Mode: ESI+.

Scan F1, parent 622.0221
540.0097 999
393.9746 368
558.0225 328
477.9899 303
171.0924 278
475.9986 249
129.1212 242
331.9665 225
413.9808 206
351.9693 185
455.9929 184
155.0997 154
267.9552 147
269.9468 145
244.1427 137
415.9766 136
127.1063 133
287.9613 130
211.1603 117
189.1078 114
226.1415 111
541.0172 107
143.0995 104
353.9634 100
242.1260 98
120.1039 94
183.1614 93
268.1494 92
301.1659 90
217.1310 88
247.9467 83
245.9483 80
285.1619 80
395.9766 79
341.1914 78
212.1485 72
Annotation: Likely inorganic or metal-containing ion. This scan alone may not settle the call. Retention 2.5 min.

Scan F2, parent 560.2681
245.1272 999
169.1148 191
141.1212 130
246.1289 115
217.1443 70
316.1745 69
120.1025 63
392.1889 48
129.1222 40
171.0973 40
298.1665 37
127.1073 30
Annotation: Tentatively CC(N)C(=O)N1CCCC1C(=O)NC(Cc1ccccc1)C(=O)N1CCCC1C(=O)NC(CCC(=O)O)C(=O)O or a related isomer (C27H37N5O8, [M+H]+). This scan alone may not settle the call. Retention 2.7 min.
Possible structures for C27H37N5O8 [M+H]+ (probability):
  0.67 CC(N)C(=O)N1CCCC1C(=O)NC(Cc1ccccc1)C(=O)N1CCCC1C(=O)NC(CCC(=O)O)C(=O)O
  0.33 other
Annotated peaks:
  120.1025 C5H14NO2+
  392.1889 C24H26NO4+ loss of C3H12N4O4

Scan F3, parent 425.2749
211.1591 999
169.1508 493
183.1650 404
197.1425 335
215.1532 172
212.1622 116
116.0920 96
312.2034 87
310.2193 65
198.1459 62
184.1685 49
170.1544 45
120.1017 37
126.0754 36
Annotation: Likely formula C21H36N4O5 ([M+H]+, ion C21H37N4O5+). This scan alone may not settle the call. Retention 2.8 min.
Possible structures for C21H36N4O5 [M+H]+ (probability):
  0.12 CC(C)CC(N)C(=O)N1CCCC1C(=O)NC(C(=O)N1CCCC1C(=O)O)C(C)C (in silico)
  0.03 CCC(C)C(N)C(=O)N1CCCC1C(=O)NC(C(=O)N1CCCC1C(=O)O)C(C)C (in silico)
  0.85 other

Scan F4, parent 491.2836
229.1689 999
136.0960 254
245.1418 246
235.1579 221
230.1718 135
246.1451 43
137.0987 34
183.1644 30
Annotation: Best ion formula, uncertain: C25H39N4O6+. This scan alone may not settle the call. Retention 2.9 min.
Possible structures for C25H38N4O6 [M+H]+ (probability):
  0.10 tyrosyl-l-valyl-l-prolyl-l-leucine, CC(C)CC(NC(=O)C1CCCN1C(=O)C(NC(=O)C(N)Cc1ccc(O)cc1)C(C)C)C(=O)O
  0.03 CCC(C)C(NC(=O)C1CCCN1C(=O)C(NC(=O)C(N)Cc1ccc(O)cc1)C(C)C)C(=O)O (in silico)
  0.87 other

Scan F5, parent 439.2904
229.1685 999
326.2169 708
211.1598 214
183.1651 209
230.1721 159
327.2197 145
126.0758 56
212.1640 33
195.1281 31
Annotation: Likely formula C22H38N4O5 ([M+H]+, ion C22H39N4O5+). Class: Polypeptides. This scan alone may not settle the call. Retention 2.9 min.
Possible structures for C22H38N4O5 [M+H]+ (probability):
  0.10 CC(C)CC(N)C(=O)N1CCCC1C(=O)N1CCCC1C(=O)NC(CC(C)C)C(=O)O
  0.05 CCC(C)C(N)C(=O)N1CCCC1C(=O)N1CCCC1C(=O)NC(CC(C)C)C(=O)O (in silico)
  0.04 CCC(C)C(N)C(=O)N1CCCC1C(=O)N1CCCC1C(=O)NC(C(=O)O)C(C)CC (in silico)
  0.03 CCC(C)C(NC(=O)C1CCCN1C(=O)C1CCCN1C(=O)C(N)CC(C)C)C(=O)O (in silico)
  0.78 other
Annotated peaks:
  326.2169 C21H28NO2+ loss of CH11N3O3

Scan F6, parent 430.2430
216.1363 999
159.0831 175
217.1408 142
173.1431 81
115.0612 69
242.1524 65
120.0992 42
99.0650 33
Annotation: The ion is C21H36NO8+. This scan alone may not settle the call. Retention 3.2 min.
Annotated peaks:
  159.0831 C11H11O+

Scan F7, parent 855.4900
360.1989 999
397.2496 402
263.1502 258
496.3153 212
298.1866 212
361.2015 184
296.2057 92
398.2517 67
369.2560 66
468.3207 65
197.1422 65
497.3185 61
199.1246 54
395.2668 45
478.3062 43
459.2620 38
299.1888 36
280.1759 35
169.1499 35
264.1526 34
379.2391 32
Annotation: Likely formula C43H66N8O10 ([M+H]+, ion C43H67N8O10+). Retention 3.8 min.
Possible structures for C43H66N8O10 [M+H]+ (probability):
  0.16 CC(C)C(NC(=O)C(NC(=O)C1CCCN1C(=O)C(N)C(C)O)C(C)C)C(=O)NC(C(=O)N1CCCC1C(=O)N1CCCC1C(=O)NC(Cc1ccccc1)C(=O)O)C(C)C
  0.84 other
Annotated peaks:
  199.1246 C13H15N2+

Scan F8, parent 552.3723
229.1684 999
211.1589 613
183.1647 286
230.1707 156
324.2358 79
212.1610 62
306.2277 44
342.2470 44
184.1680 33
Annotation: Likely formula C28H49N5O6 ([M+H]+, ion C28H50N5O6+). This scan alone may not settle the call. Retention 3.8 min.
Possible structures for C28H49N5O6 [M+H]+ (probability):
  0.13 CCC(C)C(N)C(=O)N1CCCC1C(=O)NC(C(=O)N1CCCC1C(=O)NC(C(=O)O)C(C)CC)C(C)CC (in silico)
  0.04 CC(C)CC(N)C(=O)N1CCCC1C(=O)NC(CC(C)C)C(=O)N1CCCC1C(=O)NC(CC(C)C)C(=O)O
  0.83 other
Annotated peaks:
  229.1684 C10H21N4O2+
  342.2470 C22H32NO2+

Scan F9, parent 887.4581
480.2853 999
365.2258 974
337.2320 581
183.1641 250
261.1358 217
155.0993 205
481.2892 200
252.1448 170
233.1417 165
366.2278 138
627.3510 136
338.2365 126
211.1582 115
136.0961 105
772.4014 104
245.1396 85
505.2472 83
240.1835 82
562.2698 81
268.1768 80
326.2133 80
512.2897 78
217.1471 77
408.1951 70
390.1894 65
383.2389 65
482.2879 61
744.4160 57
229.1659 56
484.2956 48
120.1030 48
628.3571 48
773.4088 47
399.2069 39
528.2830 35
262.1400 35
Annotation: Best ion formula, uncertain: C46H63N8O10+. This scan alone may not settle the call. Retention 3.9 min.
Possible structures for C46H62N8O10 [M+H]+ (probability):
  0.26 CCC(C)C(NC(=O)C1CCCN1C(=O)CNC(=O)C1CCCN1C(=O)C(Cc1ccccc1)NC(=O)C1CCCN1C(=O)C(N)Cc1ccc(O)cc1)C(=O)N1CCCC1C(=O)O
  0.74 other
Annotated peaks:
  120.1030 C5H14NO2+
  229.1659 C10H21N4O2+
  240.1835 C11H22N5O+

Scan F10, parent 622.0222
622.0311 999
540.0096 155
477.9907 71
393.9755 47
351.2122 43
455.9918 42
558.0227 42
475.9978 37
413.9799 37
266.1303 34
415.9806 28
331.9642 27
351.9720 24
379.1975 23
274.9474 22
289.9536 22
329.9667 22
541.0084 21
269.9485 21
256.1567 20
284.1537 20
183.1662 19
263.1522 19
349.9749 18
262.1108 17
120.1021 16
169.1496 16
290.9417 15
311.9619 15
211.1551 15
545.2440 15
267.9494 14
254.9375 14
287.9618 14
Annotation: Likely inorganic or metal-containing ion. This scan alone may not settle the call. Retention 4.0 min.

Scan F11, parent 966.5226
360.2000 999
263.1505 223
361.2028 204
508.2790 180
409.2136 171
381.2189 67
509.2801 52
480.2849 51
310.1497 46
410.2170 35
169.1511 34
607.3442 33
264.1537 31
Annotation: Best ion formula, uncertain: C48H72N9O12+. This scan alone may not settle the call. Retention 4.1 min.

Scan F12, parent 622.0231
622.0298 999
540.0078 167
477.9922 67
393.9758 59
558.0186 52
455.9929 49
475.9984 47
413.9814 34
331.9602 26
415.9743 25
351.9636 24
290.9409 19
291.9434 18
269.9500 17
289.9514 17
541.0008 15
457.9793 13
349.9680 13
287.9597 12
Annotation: Likely inorganic or metal-containing ion. This scan alone may not settle the call. Retention 5.0 min.

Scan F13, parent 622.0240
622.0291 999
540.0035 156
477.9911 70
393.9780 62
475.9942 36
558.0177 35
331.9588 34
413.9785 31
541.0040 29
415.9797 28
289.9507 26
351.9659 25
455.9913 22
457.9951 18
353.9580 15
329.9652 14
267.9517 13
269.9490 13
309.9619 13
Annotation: Likely inorganic or metal-containing ion. This scan alone may not settle the call. Retention 5.6 min.

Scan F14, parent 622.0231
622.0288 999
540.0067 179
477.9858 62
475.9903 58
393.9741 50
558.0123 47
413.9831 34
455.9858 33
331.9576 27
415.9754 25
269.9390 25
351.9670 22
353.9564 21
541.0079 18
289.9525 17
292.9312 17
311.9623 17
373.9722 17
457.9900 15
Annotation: Likely inorganic or metal-containing ion. This scan alone may not settle the call. Retention 6.2 min.

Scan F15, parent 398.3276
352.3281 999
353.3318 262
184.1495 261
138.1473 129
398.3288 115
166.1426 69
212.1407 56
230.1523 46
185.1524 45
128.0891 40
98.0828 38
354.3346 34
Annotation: Best ion formula, uncertain: C23H44NO4+. This scan alone may not settle the call. Retention 7.2 min.

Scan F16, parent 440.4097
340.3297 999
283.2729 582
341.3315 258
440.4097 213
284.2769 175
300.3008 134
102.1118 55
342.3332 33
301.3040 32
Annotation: The ion is C27H54NO3+. This scan alone may not settle the call. Much of the strong signal is not assigned to this ion. Retention 8.0 min.

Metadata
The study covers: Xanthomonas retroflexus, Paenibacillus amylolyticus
Mass spectrometer: microTOF LC
Preparation in this study: Agar plugs extracted with methanol, butanol and ethyl acetate, pooled, dried and redissolved in 20% methanol. Kinetex C18 column, water/acetonitrile with formic acid gradient, micrOTOF-Q II, positive ESI, data-dependent MS/MS.
Extract: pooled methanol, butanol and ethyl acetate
Time: 24 h
Medium: 50% tryptic soy agar
Data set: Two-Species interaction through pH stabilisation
